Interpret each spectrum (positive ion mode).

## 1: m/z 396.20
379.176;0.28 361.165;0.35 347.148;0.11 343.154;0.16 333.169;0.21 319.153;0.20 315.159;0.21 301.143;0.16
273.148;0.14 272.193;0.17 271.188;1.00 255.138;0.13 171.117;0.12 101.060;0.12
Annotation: Formula: undetermined. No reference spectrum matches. RT = 6.6 min

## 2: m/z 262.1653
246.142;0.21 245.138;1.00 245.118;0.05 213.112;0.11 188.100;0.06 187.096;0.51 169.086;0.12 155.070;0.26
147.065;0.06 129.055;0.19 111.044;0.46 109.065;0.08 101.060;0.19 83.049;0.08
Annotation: Formula: undetermined. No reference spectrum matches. RT = 6.5 min

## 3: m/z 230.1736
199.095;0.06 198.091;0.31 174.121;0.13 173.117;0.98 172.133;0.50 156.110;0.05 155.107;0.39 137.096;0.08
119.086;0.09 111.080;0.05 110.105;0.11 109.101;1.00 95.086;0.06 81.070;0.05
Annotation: Low-mass fragments fit 109.101 C8H13+, 95.086 C7H11+. Formula: undetermined. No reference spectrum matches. RT = 6.2 min

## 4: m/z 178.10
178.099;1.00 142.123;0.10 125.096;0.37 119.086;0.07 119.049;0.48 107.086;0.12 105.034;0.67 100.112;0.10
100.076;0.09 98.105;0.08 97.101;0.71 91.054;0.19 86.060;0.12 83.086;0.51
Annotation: Low-mass fragments fit 119.086 C9H11+, 107.086 C8H11+, 100.112 C6H14N+, 97.101 C7H13+, 86.060 C4H8NO+, 83.086 C6H11+. Formula: undetermined. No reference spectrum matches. RT = 6.6 min

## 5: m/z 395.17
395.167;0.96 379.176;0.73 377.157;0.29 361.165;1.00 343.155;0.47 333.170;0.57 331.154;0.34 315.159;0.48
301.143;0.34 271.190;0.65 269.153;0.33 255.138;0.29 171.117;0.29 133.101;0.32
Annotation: Low-mass fragments fit 171.117 C13H15+. Formula: undetermined. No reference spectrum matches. RT = 6.4 min

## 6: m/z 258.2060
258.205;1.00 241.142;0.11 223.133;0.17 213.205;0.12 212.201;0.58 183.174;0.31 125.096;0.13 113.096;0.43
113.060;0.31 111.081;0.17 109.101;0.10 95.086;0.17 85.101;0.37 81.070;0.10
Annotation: Low-mass fragments fit 109.101 C8H13+, 95.086 C7H11+, 85.101 C6H13+, 81.070 C6H9+. Formula: undetermined. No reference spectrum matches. RT = 6.5 min

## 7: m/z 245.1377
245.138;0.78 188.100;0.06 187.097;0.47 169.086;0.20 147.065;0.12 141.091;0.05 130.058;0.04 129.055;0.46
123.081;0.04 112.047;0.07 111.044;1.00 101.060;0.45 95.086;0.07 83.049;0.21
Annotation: Low-mass fragments fit 95.086 C7H11+. Formula: undetermined. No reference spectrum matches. RT = 6.3 min

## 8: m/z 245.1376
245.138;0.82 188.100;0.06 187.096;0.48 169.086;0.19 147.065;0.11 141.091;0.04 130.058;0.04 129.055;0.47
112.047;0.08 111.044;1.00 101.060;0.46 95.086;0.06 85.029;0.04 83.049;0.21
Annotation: Low-mass fragments fit 95.086 C7H11+. Formula: undetermined. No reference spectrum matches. RT = 6.4 min

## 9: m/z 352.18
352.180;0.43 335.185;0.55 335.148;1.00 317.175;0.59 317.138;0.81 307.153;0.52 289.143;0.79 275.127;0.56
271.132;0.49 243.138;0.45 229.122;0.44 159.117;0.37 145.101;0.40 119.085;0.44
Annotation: Probably not a sample metabolite as such: calcium adduct ion, CaC17H30NO4+. Estimated probability 0.61. RT = 6.5 min

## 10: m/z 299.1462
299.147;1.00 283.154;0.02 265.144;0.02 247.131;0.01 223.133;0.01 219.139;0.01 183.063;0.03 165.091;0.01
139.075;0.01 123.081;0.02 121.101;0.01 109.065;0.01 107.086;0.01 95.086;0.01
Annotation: Low-mass fragments fit 121.101 C9H13+, 107.086 C8H11+, 95.086 C7H11+. Formula: undetermined. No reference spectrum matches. RT = 6.2 min

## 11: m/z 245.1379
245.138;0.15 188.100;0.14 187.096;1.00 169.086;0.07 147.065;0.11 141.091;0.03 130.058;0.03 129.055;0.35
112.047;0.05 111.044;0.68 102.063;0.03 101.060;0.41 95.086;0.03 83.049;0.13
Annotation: Formula: undetermined. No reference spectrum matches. RT = 6.6 min

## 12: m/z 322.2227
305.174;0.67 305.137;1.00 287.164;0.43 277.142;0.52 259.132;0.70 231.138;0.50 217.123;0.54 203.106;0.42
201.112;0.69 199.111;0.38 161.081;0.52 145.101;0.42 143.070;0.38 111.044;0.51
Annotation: Low-mass fragments fit 145.101 C11H13+. Formula: undetermined. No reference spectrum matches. RT = 6.4 min

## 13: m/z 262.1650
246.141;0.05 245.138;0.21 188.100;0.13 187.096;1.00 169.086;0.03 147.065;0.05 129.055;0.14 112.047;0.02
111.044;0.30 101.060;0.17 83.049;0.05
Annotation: Formula: undetermined. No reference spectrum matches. RT = 6.6 min

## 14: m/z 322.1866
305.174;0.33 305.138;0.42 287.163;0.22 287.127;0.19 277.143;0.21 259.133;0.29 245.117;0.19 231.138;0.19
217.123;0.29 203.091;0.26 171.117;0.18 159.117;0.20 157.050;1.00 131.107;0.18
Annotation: Low-mass fragments fit 171.117 C13H15+, 159.117 C12H15+. Formula: undetermined. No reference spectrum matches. RT = 6.6 min

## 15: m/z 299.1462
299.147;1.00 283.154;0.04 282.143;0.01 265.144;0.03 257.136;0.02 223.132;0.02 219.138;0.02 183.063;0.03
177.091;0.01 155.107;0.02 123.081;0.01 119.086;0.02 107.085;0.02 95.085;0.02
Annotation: Low-mass fragments fit 119.086 C9H11+, 95.085 C7H11+. Formula: undetermined. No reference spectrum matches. RT = 6.3 min

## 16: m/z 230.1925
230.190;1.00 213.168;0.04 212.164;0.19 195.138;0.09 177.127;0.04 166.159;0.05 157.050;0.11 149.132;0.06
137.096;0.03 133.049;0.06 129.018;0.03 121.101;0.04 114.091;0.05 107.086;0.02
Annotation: Formula: undetermined. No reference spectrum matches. RT = 6.6 min

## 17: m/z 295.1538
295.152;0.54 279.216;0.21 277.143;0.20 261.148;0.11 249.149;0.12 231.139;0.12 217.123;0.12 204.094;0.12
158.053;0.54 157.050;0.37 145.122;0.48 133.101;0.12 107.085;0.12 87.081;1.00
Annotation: Low-mass fragments fit 133.101 C10H13+, 107.085 C8H11+. Formula: undetermined. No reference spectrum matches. RT = 6.6 min

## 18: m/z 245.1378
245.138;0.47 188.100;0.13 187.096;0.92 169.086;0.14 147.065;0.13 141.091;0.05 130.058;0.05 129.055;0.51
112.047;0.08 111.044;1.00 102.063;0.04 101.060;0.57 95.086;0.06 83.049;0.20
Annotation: Low-mass fragments fit 95.086 C7H11+. Formula: undetermined. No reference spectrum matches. RT = 6.5 min

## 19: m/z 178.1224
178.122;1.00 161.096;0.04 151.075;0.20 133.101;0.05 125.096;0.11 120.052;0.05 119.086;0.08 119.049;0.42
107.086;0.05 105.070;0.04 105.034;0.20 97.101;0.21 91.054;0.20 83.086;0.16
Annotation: Low-mass fragments fit 133.101 C10H13+, 119.086 C9H11+, 107.086 C8H11+, 105.070 C8H9+, 97.101 C7H13+, 91.054 C7H7+, 83.086 C6H11+. Possible markers: 91.054 (benzyl or tropylium). Formula: undetermined. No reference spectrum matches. RT = 6.5 min

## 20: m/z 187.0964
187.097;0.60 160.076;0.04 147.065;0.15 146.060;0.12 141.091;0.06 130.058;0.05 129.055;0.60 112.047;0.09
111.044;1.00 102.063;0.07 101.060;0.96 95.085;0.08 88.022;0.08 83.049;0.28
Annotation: Low-mass fragments fit 95.085 C7H11+. Formula: undetermined. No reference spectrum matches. RT = 6.5 min

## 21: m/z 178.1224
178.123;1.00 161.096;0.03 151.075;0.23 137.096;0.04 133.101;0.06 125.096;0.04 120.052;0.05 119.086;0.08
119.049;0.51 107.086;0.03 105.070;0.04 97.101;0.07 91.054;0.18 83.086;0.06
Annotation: Low-mass fragments fit 133.101 C10H13+, 119.086 C9H11+, 107.086 C8H11+, 105.070 C8H9+, 97.101 C7H13+, 91.054 C7H7+, 83.086 C6H11+. Possible markers: 91.054 (benzyl or tropylium). Formula: undetermined. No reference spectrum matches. RT = 6.4 min

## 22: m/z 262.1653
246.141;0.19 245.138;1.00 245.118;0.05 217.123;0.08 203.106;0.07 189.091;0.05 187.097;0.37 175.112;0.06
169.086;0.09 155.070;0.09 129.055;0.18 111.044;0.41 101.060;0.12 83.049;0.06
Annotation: Formula: undetermined. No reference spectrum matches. RT = 6.4 min

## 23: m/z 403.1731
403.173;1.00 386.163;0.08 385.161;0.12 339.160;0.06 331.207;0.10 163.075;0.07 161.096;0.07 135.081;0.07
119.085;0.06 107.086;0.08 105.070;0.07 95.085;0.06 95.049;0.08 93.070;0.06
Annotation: Low-mass fragments fit 119.085 C9H11+, 107.086 C8H11+, 105.070 C8H9+, 95.085 C7H11+, 93.070 C7H9+. Formula: undetermined. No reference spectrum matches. RT = 6.4 min

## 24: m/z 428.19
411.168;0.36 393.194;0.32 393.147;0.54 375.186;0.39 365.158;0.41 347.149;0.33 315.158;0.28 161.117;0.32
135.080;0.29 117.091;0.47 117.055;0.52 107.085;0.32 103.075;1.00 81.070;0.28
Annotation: Low-mass fragments fit 117.055 C5H9O3+, 81.070 C6H9+. Formula: undetermined. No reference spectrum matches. RT = 6.3 min

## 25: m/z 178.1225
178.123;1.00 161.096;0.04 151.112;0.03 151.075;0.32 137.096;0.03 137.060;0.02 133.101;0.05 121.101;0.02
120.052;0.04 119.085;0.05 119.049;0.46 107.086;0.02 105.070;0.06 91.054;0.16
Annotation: Low-mass fragments fit 119.085 C9H11+, 105.070 C8H9+, 91.054 C7H7+. Possible markers: 91.054 (benzyl or tropylium). Formula: undetermined. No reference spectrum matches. RT = 6.3 min

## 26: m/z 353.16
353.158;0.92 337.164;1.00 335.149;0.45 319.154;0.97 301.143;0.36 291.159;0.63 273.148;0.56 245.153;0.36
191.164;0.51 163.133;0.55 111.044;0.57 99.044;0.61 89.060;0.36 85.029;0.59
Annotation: Low-mass fragments fit 163.133 C8H19O3+, 89.060 C4H9O2+, 85.029 C4H5O2+. Possible markers: 89.060 (polyethylene glycol unit). Formula: undetermined. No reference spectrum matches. RT = 6.5 min

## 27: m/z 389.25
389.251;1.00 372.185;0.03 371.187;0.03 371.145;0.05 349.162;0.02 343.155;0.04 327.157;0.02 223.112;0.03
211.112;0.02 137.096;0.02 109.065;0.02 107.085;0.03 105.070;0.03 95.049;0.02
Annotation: Low-mass fragments fit 105.070 C8H9+. Formula: undetermined. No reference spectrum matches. RT = 6.3 min

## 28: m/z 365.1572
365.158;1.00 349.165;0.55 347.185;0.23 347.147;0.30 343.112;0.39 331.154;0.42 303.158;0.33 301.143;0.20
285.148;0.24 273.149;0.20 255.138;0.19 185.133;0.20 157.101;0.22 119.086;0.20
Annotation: Low-mass fragments fit 119.086 C9H11+. Formula: undetermined. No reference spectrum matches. RT = 6.5 min

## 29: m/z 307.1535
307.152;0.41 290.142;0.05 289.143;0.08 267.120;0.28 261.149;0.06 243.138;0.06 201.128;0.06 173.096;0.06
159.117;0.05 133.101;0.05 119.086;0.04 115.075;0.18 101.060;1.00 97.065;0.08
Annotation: Formula: undetermined. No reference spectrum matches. RT = 6.3 min

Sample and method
Source given for the study: environmental samples
MS platform: Q Exactive
Preparation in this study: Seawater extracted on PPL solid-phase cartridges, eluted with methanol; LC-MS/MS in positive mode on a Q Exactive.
Material: seawater dissolved organic matter
Extract: PPL solid-phase extraction
Method: positive mode
Study: Marine DOM Hawaii K-Bay Survey
